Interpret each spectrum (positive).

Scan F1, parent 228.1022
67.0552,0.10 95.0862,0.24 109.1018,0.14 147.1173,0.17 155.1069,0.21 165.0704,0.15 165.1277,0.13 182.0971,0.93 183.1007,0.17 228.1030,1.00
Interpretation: C14H14NO2+; most likely C14H13NO2 as [M+H]+. No structure assigned. tR 777 s.
Peak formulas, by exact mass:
228.1030 = precursor
182.0971 = C13H12N+ (loss of CH2O2)
165.0704 = C13H9+ (loss of CH5NO2)
67.0552 = C5H7+

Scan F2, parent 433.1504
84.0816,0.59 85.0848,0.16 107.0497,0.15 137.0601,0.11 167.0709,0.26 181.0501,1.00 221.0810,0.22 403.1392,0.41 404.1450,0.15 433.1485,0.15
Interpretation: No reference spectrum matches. Formula: undetermined. Small ions: 107.0497 C7H7O+, 84.0816 C5H10N+. tR 779 s.

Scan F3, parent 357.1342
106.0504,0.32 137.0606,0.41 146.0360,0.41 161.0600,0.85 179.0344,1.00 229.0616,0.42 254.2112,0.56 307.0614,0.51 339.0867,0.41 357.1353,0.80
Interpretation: Tentative composition C20H21O6+. This scan alone may not settle the call. tR 779 s.
Peak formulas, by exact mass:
357.1353 = precursor
179.0344 = C9H7O4+
161.0600 = C10H9O2+
137.0606 = C8H9O2+

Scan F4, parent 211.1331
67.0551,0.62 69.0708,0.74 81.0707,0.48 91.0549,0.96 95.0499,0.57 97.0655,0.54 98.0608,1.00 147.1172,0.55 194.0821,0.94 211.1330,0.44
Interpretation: C12H19O3+; most likely C12H18O3 as [M+H]+. No structure assigned. tR 780 s.
Peak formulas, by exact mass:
211.1330 = precursor
147.1172 = C11H15+ (loss of CH2O2 + H2O)
97.0655 = C6H9O+
95.0499 = C6H7O+
91.0549 = C7H7+
81.0707 = C6H9+
69.0708 = C5H9+
67.0551 = C5H7+

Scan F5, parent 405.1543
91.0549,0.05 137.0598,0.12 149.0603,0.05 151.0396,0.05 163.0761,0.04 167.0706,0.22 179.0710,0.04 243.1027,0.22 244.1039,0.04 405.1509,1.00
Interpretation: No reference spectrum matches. Ranked ion formulas (unconfirmed): C16H26ClN4O6+ 0.11. Neutral losses: C6H10O5 to 243.1027. Small ions: 91.0549 C7H7+. tR 780 s.

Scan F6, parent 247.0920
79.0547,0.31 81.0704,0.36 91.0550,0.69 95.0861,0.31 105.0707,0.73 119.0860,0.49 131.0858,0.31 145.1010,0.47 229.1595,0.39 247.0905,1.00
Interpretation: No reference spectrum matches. Formula: undetermined. Small ions: 131.0858 C10H11+, 119.0860 C9H11+, 105.0707 C8H9+, 95.0861 C7H11+, 91.0550 C7H7+, 81.0704 C6H9+, 79.0547 C6H7+. tR 780 s.

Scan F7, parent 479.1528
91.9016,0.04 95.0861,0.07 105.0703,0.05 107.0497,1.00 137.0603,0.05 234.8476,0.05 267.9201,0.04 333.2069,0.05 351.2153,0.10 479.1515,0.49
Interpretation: C21H28NaO11+; most likely C21H28O11 as [M+Na]+. No structure assigned. This scan alone may not settle the call. tR 781 s.
Peak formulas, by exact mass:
479.1515 = precursor
137.0603 = C8H9O2+
107.0497 = C7H7O+
105.0703 = C8H9+
95.0861 = C7H11+

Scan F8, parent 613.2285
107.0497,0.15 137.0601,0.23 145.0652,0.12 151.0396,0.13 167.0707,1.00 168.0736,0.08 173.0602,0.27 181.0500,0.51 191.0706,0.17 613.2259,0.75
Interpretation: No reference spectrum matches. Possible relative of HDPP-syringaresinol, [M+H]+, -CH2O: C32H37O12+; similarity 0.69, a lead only. Formula: undetermined. Small ions: 145.0652 C10H9O+, 107.0497 C7H7O+. tR 781 s.

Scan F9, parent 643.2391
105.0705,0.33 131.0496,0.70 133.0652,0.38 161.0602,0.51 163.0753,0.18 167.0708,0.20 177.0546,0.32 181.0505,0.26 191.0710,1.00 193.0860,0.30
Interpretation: C33H39O13+; most likely C33H38O13 as [M+H]+. No structure assigned. tR 781 s.
Peak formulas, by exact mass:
193.0860 = C11H13O3+
191.0710 = C11H11O3+
181.0505 = C9H9O4+
177.0546 = C10H9O3+
167.0708 = C9H11O3+
163.0753 = C10H11O2+
161.0602 = C10H9O2+
133.0652 = C9H9O+
131.0496 = C9H7O+
105.0705 = C8H9+

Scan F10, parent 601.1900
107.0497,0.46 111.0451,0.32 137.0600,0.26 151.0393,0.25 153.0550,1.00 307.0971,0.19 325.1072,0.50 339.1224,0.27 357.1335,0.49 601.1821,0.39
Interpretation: C28H34NaO13+; most likely C28H34O13 as [M+Na]+. No structure assigned. This scan alone may not settle the call. tR 782 s.
Peak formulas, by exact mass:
357.1335 = C18H22NaO6+
339.1224 = C18H20NaO5+
325.1072 = C17H18NaO5+
153.0550 = C8H9O3+
151.0393 = C8H7O3+
137.0600 = C8H9O2+
111.0451 = C6H7O2+
107.0497 = C7H7O+

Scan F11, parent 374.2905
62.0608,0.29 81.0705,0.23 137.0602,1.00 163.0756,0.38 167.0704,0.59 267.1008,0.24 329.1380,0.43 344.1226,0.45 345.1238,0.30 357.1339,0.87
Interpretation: Tentative composition C20H40NO5+. The call may need more than this one scan. tR 782 s.
Peak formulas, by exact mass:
167.0704 = C9H11O3+
163.0756 = C10H11O2+
137.0602 = C8H9O2+
81.0705 = C6H9+
62.0608 = C2H8NO+

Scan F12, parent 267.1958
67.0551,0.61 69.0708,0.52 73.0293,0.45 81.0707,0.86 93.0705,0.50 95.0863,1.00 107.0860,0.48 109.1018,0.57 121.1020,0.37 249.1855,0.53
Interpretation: C16H27O3+; most likely C16H26O3 as [M+H]+. No structure assigned. tR 782 s.
Peak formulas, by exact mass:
249.1855 = C16H25O2+ (loss of H2O)
121.1020 = C9H13+
109.1018 = C8H13+
107.0860 = C8H11+
95.0863 = C7H11+
93.0705 = C7H9+
81.0707 = C6H9+
73.0293 = C3H5O2+
69.0708 = C5H9+
67.0551 = C5H7+

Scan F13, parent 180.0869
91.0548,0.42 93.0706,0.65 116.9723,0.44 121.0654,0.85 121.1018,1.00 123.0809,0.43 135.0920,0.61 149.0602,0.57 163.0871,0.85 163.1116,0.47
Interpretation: Tentative composition C6H14NO5+. This ion alone may not settle the call. Much of the strong signal is not assigned to this ion. tR 782 s.

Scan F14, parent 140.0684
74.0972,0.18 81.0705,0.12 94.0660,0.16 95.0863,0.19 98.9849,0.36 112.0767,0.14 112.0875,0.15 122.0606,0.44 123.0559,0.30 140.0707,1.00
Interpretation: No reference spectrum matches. Formula: undetermined. tR 783 s.

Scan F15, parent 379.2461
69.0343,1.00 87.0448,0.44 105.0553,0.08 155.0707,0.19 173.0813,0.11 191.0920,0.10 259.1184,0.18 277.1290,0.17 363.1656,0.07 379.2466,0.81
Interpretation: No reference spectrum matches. Formula: undetermined. Small ions: 155.0707 C8H11O3+, 105.0553 C4H9O3+, 87.0448 C4H7O2+. tR 783 s.

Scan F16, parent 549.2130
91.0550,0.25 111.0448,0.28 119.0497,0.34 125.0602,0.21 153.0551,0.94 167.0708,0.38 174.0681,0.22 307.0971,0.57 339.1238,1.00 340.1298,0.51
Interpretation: Tentative composition C31H33O9+. tR 783 s.
Peak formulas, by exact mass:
339.1238 = C20H19O5+
307.0971 = C19H15O4+
174.0681 = C11H10O2+•
167.0708 = C9H11O3+
153.0551 = C8H9O3+
125.0602 = C7H9O2+
119.0497 = C8H7O+
111.0448 = C6H7O2+
91.0550 = C7H7+

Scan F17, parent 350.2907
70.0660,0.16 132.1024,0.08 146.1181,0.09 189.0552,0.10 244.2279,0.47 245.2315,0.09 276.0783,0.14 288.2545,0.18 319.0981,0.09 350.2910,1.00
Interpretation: C18H40NO5+; most likely C18H39NO5 as [M+H]+. No structure assigned. tR 783 s.
Ranked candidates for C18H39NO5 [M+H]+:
CCCCCCCCN(CCOCCO)CCOCCOCCO (in silico) 13%
other 87%
Peak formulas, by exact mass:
350.2910 = precursor
288.2545 = C16H34NO3+ (loss of C2H6O2)
244.2279 = C14H30NO2+
146.1181 = C7H16NO2+
132.1024 = C6H14NO2+
70.0660 = C4H8N+

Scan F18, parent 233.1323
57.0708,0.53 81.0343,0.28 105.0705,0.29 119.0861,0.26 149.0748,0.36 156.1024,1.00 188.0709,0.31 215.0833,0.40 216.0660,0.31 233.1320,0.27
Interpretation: C10H21N2O2S+; most likely C10H20N2O2S as [M+H]+. No structure assigned. tR 784 s.
Ranked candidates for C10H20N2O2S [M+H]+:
CCC(C)C(=O)NCCC(=O)NCCS (in silico) 10%
other 90%
Peak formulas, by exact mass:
233.1320 = precursor
156.1024 = C8H14NO2+ (loss of C2H7NS)
149.0748 = C5H13N2OS+ (loss of C5H8O)
119.0861 = C9H11+
105.0705 = C8H9+
81.0343 = C5H5O+
57.0708 = C4H9+

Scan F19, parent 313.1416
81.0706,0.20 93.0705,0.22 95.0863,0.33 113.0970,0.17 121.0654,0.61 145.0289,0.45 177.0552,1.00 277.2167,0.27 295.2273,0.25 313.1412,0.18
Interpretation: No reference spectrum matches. Ranked ion formulas (unconfirmed): C12H26O7P+ 0.30; C17H22NaO4+ 0.09. Small ions: 121.0654 C8H9O+, 113.0970 C7H13O+, 95.0863 C7H11+, 93.0705 C7H9+, 81.0706 C6H9+. tR 784 s.

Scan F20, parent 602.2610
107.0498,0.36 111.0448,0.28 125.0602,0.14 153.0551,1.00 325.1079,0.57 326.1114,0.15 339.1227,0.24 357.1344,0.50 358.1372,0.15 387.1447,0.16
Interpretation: C31H40NO11+; most likely C31H36O11 as [M+NH4]+. No structure assigned. This scan alone may not settle the call. tR 784 s.
Ranked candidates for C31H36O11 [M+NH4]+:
buddlenol B, COc1cc(C(O)C(CO)Oc2c(OC)cc(C3Oc4c(OC)cc(C=CCO)cc4C3CO)cc2OC)ccc1O 17%
COC1=CC2(C=C(OC)C1=O)C(CO)C(c1ccc(O)c(OC)c1)OC2C(CO)Oc1ccc(C=CCO)cc1OC 4%
Hedyotol C, COc1cc(C(O)C(CO)Oc2c(OC)cc(C3OCC4C(c5ccc(O)c(OC)c5)OCC34)cc2OC)ccc1O 3%
other 76%
Peak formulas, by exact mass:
357.1344 = C20H21O6+
325.1079 = C19H17O5+
153.0551 = C8H9O3+
125.0602 = C7H9O2+
111.0448 = C6H7O2+
107.0498 = C7H7O+

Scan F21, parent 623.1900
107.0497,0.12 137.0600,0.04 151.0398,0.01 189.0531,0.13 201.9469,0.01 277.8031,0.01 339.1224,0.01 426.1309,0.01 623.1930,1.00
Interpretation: C31H36KO11+; most likely C31H36O11 as [M+K]+. No structure assigned. This ion alone may not settle the call. tR 784 s.
Peak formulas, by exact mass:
623.1930 = precursor
426.1309 = C18H27KO9+•
339.1224 = C15H24KO6+
189.0531 = C6H14KO4+
151.0398 = C8H7O3+
137.0600 = C8H9O2+
107.0497 = C7H7O+

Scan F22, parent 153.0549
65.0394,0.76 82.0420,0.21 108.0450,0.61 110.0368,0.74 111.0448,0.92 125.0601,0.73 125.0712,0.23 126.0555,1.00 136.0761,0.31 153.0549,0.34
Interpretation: C8H9O3+; most likely C8H8O3 as [M+H]+. No structure assigned. tR 785 s.
Peak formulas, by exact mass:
153.0549 = precursor
125.0601 = C7H9O2+ (loss of CO)
111.0448 = C6H7O2+ (loss of C2H2O)
110.0368 = C6H6O2+•
65.0394 = C5H5+ (loss of C3H4O3)

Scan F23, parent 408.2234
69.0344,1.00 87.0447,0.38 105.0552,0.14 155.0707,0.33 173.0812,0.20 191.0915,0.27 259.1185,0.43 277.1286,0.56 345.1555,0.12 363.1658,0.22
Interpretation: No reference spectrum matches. Formula: undetermined. Neutral losses: C2H7N to 363.1658. Small ions: 155.0707 C8H11O3+, 105.0552 C4H9O3+, 87.0447 C4H7O2+. tR 785 s.

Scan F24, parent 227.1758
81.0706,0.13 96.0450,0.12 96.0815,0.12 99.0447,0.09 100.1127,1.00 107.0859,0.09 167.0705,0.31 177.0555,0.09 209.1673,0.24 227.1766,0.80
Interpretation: Tentative composition C12H23N2O2+. tR 785 s.
Ranked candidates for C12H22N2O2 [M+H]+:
1,8-diazacyclotetradeca-7,14-diene-7,14-diol, OC1=NCCCCCC(O)=NCCCCC1 10%
other 90%
Peak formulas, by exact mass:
227.1766 = precursor
107.0859 = C8H11+
100.1127 = C6H14N+
99.0447 = C5H7O2+
96.0815 = C6H10N+
96.0450 = C5H6NO+
81.0706 = C6H9+

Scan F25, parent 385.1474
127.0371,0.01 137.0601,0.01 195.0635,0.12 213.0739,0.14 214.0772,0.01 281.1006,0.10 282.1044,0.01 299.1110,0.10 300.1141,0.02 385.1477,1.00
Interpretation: Likely CC(O)CC(=O)OC(C)CC(=O)OC(C)CC(=O)OC(C)CC(=O)O (C16H26O9, [M+Na]+). Class: Carboxylic acids and derivatives. tR 786 s.
Ranked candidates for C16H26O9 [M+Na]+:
CC(O)CC(=O)OC(C)CC(=O)OC(C)CC(=O)OC(C)CC(=O)O 78%
other 22%
Peak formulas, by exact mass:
385.1477 = precursor
299.1110 = C12H20NaO7+ (loss of C4H6O2)
281.1006 = C12H18NaO6+
213.0739 = C8H14NaO5+
195.0635 = C8H12NaO4+
137.0601 = C8H9O2+
127.0371 = C4H8NaO3+

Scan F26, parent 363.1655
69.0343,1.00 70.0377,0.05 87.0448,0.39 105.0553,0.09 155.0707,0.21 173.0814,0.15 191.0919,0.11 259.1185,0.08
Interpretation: Likely CC(O)CC(=O)OC(C)CC(=O)OC(C)CC(=O)OC(C)CC(=O)O (C16H26O9, [M+H]+). Class: Carboxylic acids and derivatives. tR 786 s.
Ranked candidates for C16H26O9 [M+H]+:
CC(O)CC(=O)OC(C)CC(=O)OC(C)CC(=O)OC(C)CC(=O)O 72%
other 28%
Peak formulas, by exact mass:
259.1185 = C12H19O6+
191.0919 = C8H15O5+
173.0814 = C8H13O4+
155.0707 = C8H11O3+
105.0553 = C4H9O3+
87.0448 = C4H7O2+
69.0343 = C4H5O+

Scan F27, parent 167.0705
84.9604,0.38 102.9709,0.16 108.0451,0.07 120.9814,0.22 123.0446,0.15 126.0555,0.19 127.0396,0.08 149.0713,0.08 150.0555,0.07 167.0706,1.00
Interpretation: Tentative composition C9H11O3+. tR 786 s.

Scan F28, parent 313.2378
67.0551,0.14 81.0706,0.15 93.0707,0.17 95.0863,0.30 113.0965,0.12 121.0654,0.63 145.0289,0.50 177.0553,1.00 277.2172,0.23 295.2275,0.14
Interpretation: The ion is C18H33O4+. tR 787 s.
Peak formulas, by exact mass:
295.2275 = C18H31O3+ (loss of H2O)
277.2172 = C18H29O2+ (loss of 2 H2O)
121.0654 = C8H9O+
113.0965 = C7H13O+
95.0863 = C7H11+
93.0707 = C7H9+
81.0706 = C6H9+
67.0551 = C5H7+

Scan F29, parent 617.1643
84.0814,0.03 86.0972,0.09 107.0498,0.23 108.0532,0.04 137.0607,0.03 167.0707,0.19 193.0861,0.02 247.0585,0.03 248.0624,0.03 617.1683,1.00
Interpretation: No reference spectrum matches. Formula: undetermined. Small ions: 137.0607 C8H9O2+, 107.0498 C7H7O+, 86.0972 C5H12N+, 84.0814 C5H10N+. tR 787 s.

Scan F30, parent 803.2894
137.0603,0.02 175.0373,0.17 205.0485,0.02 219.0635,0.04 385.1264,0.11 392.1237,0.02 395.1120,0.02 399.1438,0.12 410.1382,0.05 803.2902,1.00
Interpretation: C41H48NaO15+; most likely C41H48O15 as [M+Na]+. No structure assigned. tR 788 s.
Ranked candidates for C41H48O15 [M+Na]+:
COc1cc(C(O)C(CO)Oc2ccc(C(O)C(CO)Oc3c(OC)cc(C4Oc5c(OC)cc(C=CCO)cc5C4CO)cc3OC)cc2OC)ccc1O (in silico) 21%
other 79%
Peak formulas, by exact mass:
803.2902 = precursor
410.1382 = C23H22O7+•
399.1438 = C20H24NaO7+
395.1120 = C20H20NaO7+
219.0635 = C10H12NaO4+
205.0485 = C9H10NaO4+
175.0373 = C8H8NaO3+
137.0603 = C8H9O2+

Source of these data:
Organism or sample type: Cyrtopodium glutiniferum
Acquired on: Q Exactive Plus
Preparation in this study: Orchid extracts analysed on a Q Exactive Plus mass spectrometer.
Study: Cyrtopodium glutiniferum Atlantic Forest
